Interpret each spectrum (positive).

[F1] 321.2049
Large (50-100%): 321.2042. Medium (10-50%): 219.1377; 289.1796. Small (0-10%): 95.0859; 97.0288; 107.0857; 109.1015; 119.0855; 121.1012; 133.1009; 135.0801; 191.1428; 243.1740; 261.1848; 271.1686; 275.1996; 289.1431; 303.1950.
Neutral losses: H2O to 303.1950, CH4O to 289.1796, CH2O2 to 275.1996, C2H4O2 to 261.1848. Candidate ion formulas, none certain: C19H29O4+ 0.87. If C19H29O4+: assigned ions: 303.1950 C19H27O3+, 289.1796 C18H25O3+, 261.1848 C17H25O2+, 243.1740 C17H23O+, 219.1377 C14H19O2+, 191.1428 C13H19O+, 135.0801 C9H11O+, 133.1009 C10H13+, 121.1012 C9H13+, 119.0855 C9H11+, 109.1015 C8H13+, 107.0857 C8H11+, 97.0288 C5H5O2+, 95.0859 C7H11+. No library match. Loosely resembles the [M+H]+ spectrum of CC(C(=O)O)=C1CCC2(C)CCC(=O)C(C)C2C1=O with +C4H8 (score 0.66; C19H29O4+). RT 565 s.

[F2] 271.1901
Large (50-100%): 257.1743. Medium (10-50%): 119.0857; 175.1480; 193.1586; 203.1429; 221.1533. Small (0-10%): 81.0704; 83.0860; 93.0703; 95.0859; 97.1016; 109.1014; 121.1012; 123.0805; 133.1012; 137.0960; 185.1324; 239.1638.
A weak lead: FA 14:2;O2 methyl ester, C15H26O4, [M+H]+. Estimated probability 0.55. RT 567 s.
Fragment ions: 81.0704: C6H9+ | 83.0860: C6H11+ | 93.0703: C7H9+ | 95.0859: C7H11+ | 97.1016: C7H13+ | 109.1014: C8H13+ | 119.0857: C9H11+ | 121.1012: C9H13+ | 123.0805: C8H11O+ | 133.1012: C10H13+ | 137.0960: C9H13O+ | 175.1480: C13H19+ (C2H8O4 lost) | 185.1324: C14H17+ (CH10O4 lost) | 193.1586: C13H21O+ (C2H6O3 lost) | 203.1429: C14H19O+ (CH8O3 lost) | 221.1533: C14H21O2+ (CH6O2 lost) | 239.1638: C14H23O3+ (CH4O lost) | 257.1743: C14H25O4+ (CH2 lost)

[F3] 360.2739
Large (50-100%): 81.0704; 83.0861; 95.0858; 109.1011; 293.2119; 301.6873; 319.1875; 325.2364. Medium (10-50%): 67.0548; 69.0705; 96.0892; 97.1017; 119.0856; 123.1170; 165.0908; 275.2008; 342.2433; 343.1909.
C19H38NO5+; most likely C19H34O5 as [M+NH4]+. No structure assigned. Estimated probability 0.77. RT 570 s.
Fragment ions: 67.0548: C5H7+ | 69.0705: C5H9+ | 81.0704: C6H9+ | 83.0861: C6H11+ | 95.0858: C7H11+ | 97.1017: C7H13+ | 109.1011: C8H13+ | 119.0856: C9H11+ | 123.1170: C9H15+ | 165.0908: C10H13O2+ | 275.2008: C18H27O2+ (CH11NO3 lost) | 293.2119: C18H29O3+ (CH9NO2 lost)

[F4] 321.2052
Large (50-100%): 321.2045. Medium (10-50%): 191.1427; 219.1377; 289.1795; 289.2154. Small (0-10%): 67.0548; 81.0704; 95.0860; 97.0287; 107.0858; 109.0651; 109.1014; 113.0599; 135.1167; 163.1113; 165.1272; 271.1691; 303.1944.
Neutral losses: H2O to 303.1944, CH4O to 289.1795. By mass alone: 165.1272 C11H17O+, 135.1167 C10H15+, 113.0599 C6H9O2+, 109.1014 C8H13+, 109.0651 C7H9O+, 107.0858 C8H11+, 97.0287 C5H5O2+, 95.0860 C7H11+, 81.0704 C6H9+, 67.0548 C5H7+. No formula scored well. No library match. RT 573 s.

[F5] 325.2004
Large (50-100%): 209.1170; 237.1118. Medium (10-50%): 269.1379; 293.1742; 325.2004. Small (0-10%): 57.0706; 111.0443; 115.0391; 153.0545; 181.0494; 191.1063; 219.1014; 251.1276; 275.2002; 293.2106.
C18H29O5+; most likely C18H28O5 as [M+H]+. No structure assigned. Estimated probability 0.74. RT 576 s.
Fragment ions: 57.0706: C4H9+ | 153.0545: C8H9O3+ | 181.0494: C9H9O4+ | 209.1170: C12H17O3+ | 237.1118: C13H17O4+ (C5H12O lost) | 269.1379: C14H21O5+ (C4H8 lost) | 293.1742: C17H25O4+ (CH4O lost) | 325.2004: precursor

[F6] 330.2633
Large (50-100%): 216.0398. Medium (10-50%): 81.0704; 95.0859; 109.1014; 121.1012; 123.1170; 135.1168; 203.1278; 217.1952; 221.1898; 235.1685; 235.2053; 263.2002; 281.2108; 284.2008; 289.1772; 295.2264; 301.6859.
C18H36NO4+; most likely C18H32O4 as [M+NH4]+. No structure assigned. Estimated probability 0.96. RT 577 s.
Fragment ions: 81.0704: C6H9+ | 95.0859: C7H11+ | 109.1014: C8H13+ | 121.1012: C9H13+ | 123.1170: C9H15+ | 135.1168: C10H15+ | 203.1278: C10H19O4+ | 217.1952: C16H25+ | 221.1898: C15H25O+ | 235.2053: C16H27O+ (C2H9NO3 lost) | 263.2002: C17H27O2+ (CH9NO2 lost) | 281.2108: C17H29O3+ (CH7NO lost) | 295.2264: C18H31O3+ (H2O + NH3 lost)

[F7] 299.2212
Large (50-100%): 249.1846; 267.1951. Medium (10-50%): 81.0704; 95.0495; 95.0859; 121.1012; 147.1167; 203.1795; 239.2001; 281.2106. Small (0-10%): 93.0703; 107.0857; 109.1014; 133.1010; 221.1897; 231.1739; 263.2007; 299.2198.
C17H31O4+; most likely C17H30O4 as [M+H]+. No structure assigned. Estimated probability 0.96. RT 581 s.
Fragment ions: 81.0704: C6H9+ | 93.0703: C7H9+ | 95.0495: C6H7O+ | 95.0859: C7H11+ | 107.0857: C8H11+ | 109.1014: C8H13+ | 121.1012: C9H13+ | 133.1010: C10H13+ | 147.1167: C11H15+ | 203.1795: C15H23+ (C2H8O4 lost) | 221.1897: C15H25O+ (C2H6O3 lost) | 231.1739: C16H23O+ (CH8O3 lost) | 239.2001: C15H27O2+ (C2H4O2 lost) | 249.1846: C16H25O2+ (CH6O2 lost) | 263.2007: C17H27O2+ (2 H2O lost) | 267.1951: C16H27O3+ (CH4O lost) | 281.2106: C17H29O3+ (H2O lost) | 299.2198: precursor

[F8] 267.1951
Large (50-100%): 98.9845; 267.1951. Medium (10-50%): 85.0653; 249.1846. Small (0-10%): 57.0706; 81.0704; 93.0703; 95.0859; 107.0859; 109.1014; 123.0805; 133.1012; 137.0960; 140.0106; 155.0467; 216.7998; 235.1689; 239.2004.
Ion formula C16H27O3+; adduct and structure open. Possibly formed in the source. Much of the strong signal is not assigned to this ion. RT 584 s.

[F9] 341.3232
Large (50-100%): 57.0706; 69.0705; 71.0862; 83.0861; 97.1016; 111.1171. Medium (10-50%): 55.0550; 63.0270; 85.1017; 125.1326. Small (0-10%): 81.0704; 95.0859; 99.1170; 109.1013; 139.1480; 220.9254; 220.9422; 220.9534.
Tentative composition C22H45S+. Estimated probability 0.63. RT 585 s.
Candidates, with the chance of each: 1-ethylsulfanyl-3,7,11,15-tetramethylhexadec-2-ene, CCSCC=C(C)CCCC(C)CCCC(C)CCCC(C)C as [M+H]+: 21% | CC(=CC[S+](C)C)CCCC(C)CCCC(C)CCCC(C)C as [M]+: 7% | other: 72%
Fragment ions: 55.0550: C4H7+ | 57.0706: C4H9+ | 63.0270: C2H7S+ | 69.0705: C5H9+ | 71.0862: C5H11+ | 81.0704: C6H9+ | 83.0861: C6H11+ | 85.1017: C6H13+ | 95.0859: C7H11+ | 97.1016: C7H13+ | 99.1170: C7H15+ | 109.1013: C8H13+ | 111.1171: C8H15+ | 125.1326: C9H17+ | 139.1480: C10H19+

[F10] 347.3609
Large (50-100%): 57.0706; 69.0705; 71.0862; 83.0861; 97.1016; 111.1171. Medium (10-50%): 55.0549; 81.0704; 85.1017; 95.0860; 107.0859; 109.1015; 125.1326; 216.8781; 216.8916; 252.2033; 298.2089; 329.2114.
By mass alone: 125.1326 C9H17+, 111.1171 C8H15+, 109.1015 C8H13+, 107.0859 C8H11+, 97.1016 C7H13+, 95.0860 C7H11+, 85.1017 C6H13+, 83.0861 C6H11+, 81.0704 C6H9+. No formula scored well. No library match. RT 586 s.

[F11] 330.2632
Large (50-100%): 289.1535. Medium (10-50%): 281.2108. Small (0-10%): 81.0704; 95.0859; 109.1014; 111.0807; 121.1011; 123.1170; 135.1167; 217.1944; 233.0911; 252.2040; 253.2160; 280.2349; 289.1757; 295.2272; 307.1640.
Tentative composition C18H36NO4+. Much of the strong signal is not assigned to this ion. RT 588 s.

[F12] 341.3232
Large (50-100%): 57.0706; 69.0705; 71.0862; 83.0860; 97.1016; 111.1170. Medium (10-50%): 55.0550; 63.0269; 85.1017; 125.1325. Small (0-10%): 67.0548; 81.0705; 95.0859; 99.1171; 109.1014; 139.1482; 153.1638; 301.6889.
Tentative composition C22H45S+. Estimated probability 0.63. RT 591 s.
Candidates, with the chance of each: 1-ethylsulfanyl-3,7,11,15-tetramethylhexadec-2-ene, CCSCC=C(C)CCCC(C)CCCC(C)CCCC(C)C as [M+H]+: 21% | CC(=CC[S+](C)C)CCCC(C)CCCC(C)CCCC(C)C as [M]+: 7% | other: 72%
Fragment ions: 55.0550: C4H7+ | 57.0706: C4H9+ | 63.0269: C2H7S+ | 69.0705: C5H9+ | 71.0862: C5H11+ | 81.0705: C6H9+ | 83.0860: C6H11+ | 85.1017: C6H13+ | 95.0859: C7H11+ | 97.1016: C7H13+ | 99.1171: C7H15+ | 111.1170: C8H15+ | 125.1325: C9H17+ | 139.1482: C10H19+

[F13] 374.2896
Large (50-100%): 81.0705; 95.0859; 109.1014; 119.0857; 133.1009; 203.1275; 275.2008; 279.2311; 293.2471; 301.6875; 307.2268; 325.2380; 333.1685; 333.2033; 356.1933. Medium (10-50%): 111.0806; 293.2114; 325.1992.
C20H40NO5+; most likely C20H36O5 as [M+NH4]+. No structure assigned. Estimated probability 0.79. RT 591 s.
Fragment ions: 81.0705: C6H9+ | 95.0859: C7H11+ | 109.1014: C8H13+ | 111.0806: C7H11O+ | 119.0857: C9H11+ | 133.1009: C10H13+ | 203.1275: C10H19O4+ | 275.2008: C18H27O2+ (C2H13NO3 lost) | 293.2114: C18H29O3+ (C2H11NO2 lost) | 293.2471: C19H33O2+ (CH7NO3 lost) | 307.2268: C19H31O3+ (CH9NO2 lost) | 325.2380: C19H33O4+ (CH7NO lost)

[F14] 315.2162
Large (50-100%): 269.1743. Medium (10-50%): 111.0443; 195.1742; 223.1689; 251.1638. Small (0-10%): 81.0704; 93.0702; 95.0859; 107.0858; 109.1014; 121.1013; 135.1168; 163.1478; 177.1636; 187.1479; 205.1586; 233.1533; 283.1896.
C17H31O5+; most likely C17H30O5 as [M+H]+. No structure assigned. Estimated probability 0.87. RT 593 s.
Fragment ions: 81.0704: C6H9+ | 95.0859: C7H11+ | 111.0443: C6H7O2+ | 121.1013: C9H13+ | 177.1636: C13H21+ | 187.1479: C14H19+ | 195.1742: C13H23O+ | 205.1586: C14H21O+ | 223.1689: C14H23O2+ (C3H8O3 lost) | 251.1638: C15H23O3+ (C2H8O2 lost) | 269.1743: C15H25O4+ (C2H6O lost)

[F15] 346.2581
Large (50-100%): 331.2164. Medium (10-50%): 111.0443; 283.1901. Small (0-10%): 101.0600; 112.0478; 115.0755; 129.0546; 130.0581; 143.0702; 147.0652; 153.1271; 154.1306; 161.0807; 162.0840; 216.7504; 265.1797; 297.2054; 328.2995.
C18H36NO5+; most likely C18H32O5 as [M+NH4]+. No structure assigned. Much of the strong signal is not assigned to this ion. RT 605 s.

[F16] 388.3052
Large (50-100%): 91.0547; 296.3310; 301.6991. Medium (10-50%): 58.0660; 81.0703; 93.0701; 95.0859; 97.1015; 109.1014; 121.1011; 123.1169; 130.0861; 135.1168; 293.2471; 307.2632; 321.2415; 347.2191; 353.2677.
Tentative composition C21H42NO5+. Estimated probability 0.79. RT 608 s.
Fragment ions: 81.0703: C6H9+ | 91.0547: C7H7+ | 93.0701: C7H9+ | 95.0859: C7H11+ | 97.1015: C7H13+ | 109.1014: C8H13+ | 121.1011: C9H13+ | 123.1169: C9H15+ | 135.1168: C10H15+ | 293.2471: C19H33O2+ (C2H9NO3 lost) | 307.2632: C20H35O2+ (CH7NO3 lost)

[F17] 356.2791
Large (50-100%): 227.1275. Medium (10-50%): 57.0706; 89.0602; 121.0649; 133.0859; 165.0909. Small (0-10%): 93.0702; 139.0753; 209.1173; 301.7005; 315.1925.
[M+NH4]+ of C20H34O4, probably CC(C)(C)CC(C)(C)c1ccc(OCCOCCOCCO)cc1. Class: Benzene and substituted derivatives. Estimated probability 0.73. RT 609 s.
Candidates for C20H34O4 [M+NH4]+, with the chance of each: CC(C)(C)CC(C)(C)c1ccc(OCCOCCOCCO)cc1: 73% | other: 27%
Fragment ions: 57.0706: C4H9+ (*C(C)(C)C) | 121.0649: C8H9O+ | 139.0753: C8H11O2+ | 165.0909: C10H13O2+ | 227.1275: C12H19O4+ (*c1ccc(OCCOCCOCCO)cc1)

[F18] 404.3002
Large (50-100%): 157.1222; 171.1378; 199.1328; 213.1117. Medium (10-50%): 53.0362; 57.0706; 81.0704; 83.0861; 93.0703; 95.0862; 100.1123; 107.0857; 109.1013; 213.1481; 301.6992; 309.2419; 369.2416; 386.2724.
Tentative composition C21H42NO6+. Estimated probability 0.65. RT 616 s.
Fragment ions: 57.0706: C4H9+ | 81.0704: C6H9+ | 83.0861: C6H11+ | 93.0703: C7H9+ | 95.0862: C7H11+ | 107.0857: C8H11+ | 109.1013: C8H13+ | 157.1222: C9H17O2+ | 171.1378: C10H19O2+ | 199.1328: C11H19O3+ | 213.1117: C11H17O4+ | 213.1481: C12H21O3+ | 309.2419: C19H33O3+ (C2H9NO3 lost)

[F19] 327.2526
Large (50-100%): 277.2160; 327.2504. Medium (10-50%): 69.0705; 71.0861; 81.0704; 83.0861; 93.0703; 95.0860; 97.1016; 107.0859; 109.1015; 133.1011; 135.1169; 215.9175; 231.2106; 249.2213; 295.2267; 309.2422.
Neutral losses: H2O to 309.2422, CH4O to 295.2267. By mass alone: 135.1169 C10H15+, 109.1015 C8H13+, 107.0859 C8H11+, 97.1016 C7H13+, 95.0860 C7H11+, 93.0703 C7H9+, 83.0861 C6H11+, 81.0704 C6H9+. No formula scored well. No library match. RT 617 s.

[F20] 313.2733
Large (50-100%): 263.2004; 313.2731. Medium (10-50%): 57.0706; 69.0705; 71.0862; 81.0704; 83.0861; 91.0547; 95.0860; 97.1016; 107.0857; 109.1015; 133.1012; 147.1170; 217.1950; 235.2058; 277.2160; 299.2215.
Ion formula C19H37O3+; adduct and structure open. This scan alone may not settle the call. Estimated probability 0.96. RT 620 s.
Fragment ions: 57.0706: C4H9+ | 69.0705: C5H9+ | 71.0862: C5H11+ | 81.0704: C6H9+ | 83.0861: C6H11+ | 91.0547: C7H7+ | 95.0860: C7H11+ | 97.1016: C7H13+ | 107.0857: C8H11+ | 109.1015: C8H13+ | 133.1012: C10H13+ | 147.1170: C11H15+ | 217.1950: C16H25+ (C3H12O3 lost) | 235.2058: C16H27O+ (C3H10O2 lost) | 313.2731: precursor

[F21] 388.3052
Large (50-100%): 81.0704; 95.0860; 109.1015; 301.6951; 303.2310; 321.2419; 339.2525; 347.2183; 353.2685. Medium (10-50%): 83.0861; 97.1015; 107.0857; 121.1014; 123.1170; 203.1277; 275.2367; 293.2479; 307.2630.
C21H42NO5+; most likely C21H38O5 as [M+NH4]+. No structure assigned. Estimated probability 0.85. RT 625 s.
Fragment ions: 81.0704: C6H9+ | 83.0861: C6H11+ | 95.0860: C7H11+ | 97.1015: C7H13+ | 107.0857: C8H11+ | 109.1015: C8H13+ | 121.1014: C9H13+ | 123.1170: C9H15+ | 203.1277: C10H19O4+ | 275.2367: C19H31O+ | 293.2479: C19H33O2+ (C2H9NO3 lost) | 307.2630: C20H35O2+ (CH7NO3 lost) | 321.2419: C20H33O3+ (CH9NO2 lost) | 339.2525: C20H35O4+ (CH7NO lost) | 353.2685: C21H37O4+ (H2O + NH3 lost)

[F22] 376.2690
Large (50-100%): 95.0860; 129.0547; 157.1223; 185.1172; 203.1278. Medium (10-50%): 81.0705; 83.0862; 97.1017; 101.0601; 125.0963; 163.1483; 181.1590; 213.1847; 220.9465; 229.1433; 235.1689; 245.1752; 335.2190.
C19H38NO6+; most likely C19H34O6 as [M+NH4]+. No structure assigned. Class: Fatty Acyls. Estimated probability 0.88. RT 630 s.
Fragment ions: 81.0705: C6H9+ | 83.0862: C6H11+ | 95.0860: C7H11+ | 97.1017: C7H13+ | 101.0601: C5H9O2+ | 125.0963: C8H13O+ | 129.0547: C6H9O3+ | 157.1223: C9H17O2+ | 163.1483: C12H19+ | 181.1590: C12H21O+ | 185.1172: C10H17O3+ | 203.1278: C10H19O4+ | 213.1847: C13H25O2+ | 229.1433: C12H21O4+ | 245.1752: C13H25O4+

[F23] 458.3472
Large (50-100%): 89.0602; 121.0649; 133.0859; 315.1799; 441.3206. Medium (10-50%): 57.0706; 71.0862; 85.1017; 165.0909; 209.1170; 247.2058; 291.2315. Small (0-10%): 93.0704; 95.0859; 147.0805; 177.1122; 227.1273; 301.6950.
[M+NH4]+ of C25H44O6; a weak lead is CCCCCCCCCc1ccc(OCCOCCOCCOCCOCCO)cc1 or something close to it. Class: Benzene and substituted derivatives. Estimated probability 0.51. RT 634 s.
Candidates for C25H44O6 [M+NH4]+, with the chance of each: CCCCCCC(C)(C)c1ccc(OCCOCCOCCOCCOCCO)cc1: 28% | CCCCCCCCCc1ccc(OCCOCCOCCOCCOCCO)cc1: 14% | other: 58%
Fragment ions: 57.0706: C4H9+ | 71.0862: C5H11+ | 85.1017: C6H13+ | 93.0704: C7H9+ | 95.0859: C7H11+ | 121.0649: C8H9O+ | 147.0805: C10H11O+ | 165.0909: C10H13O2+ | 209.1170: C12H17O3+ | 227.1273: C12H19O4+ | 247.2058: C17H27O+ | 315.1799: C16H27O6+ | 441.3206: C25H45O6+ (NH3 lost)

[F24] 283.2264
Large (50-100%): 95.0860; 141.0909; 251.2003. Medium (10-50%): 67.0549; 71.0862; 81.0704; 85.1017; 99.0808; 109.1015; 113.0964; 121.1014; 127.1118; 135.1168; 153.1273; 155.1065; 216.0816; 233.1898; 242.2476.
A weak lead: FA 16:2;O methyl ester, C17H30O3, [M+H]+. Estimated probability 0.52. RT 635 s.
Fragment ions: 67.0549: C5H7+ | 71.0862: C5H11+ | 81.0704: C6H9+ | 85.1017: C6H13+ | 95.0860: C7H11+ | 99.0808: C6H11O+ | 109.1015: C8H13+ | 113.0964: C7H13O+ | 121.1014: C9H13+ | 127.1118: C8H15O+ | 135.1168: C10H15+ | 141.0909: C8H13O2+ | 153.1273: C10H17O+ | 155.1065: C9H15O2+ | 233.1898: C16H25O+ (CH6O2 lost) | 251.2003: C16H27O2+ (CH4O lost)

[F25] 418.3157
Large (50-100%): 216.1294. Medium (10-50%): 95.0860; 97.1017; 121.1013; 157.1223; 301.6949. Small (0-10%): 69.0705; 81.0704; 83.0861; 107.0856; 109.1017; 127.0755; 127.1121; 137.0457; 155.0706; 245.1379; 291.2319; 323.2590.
Ion formula C22H44NO6+; adduct and structure open. This scan alone may not settle the call. RT 639 s.

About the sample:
Species named by the depositors: Synechococcus and Environmental
MS platform: Q-Exactive HF
Study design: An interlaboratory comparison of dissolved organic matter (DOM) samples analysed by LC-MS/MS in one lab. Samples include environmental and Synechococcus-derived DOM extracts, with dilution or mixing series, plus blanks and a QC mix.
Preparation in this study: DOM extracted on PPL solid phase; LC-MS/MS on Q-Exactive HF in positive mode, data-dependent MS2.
Method: Q-Exactive HF, positive mode, MS2
Title: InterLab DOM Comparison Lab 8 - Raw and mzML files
Keywords: InterLab DOM Samples
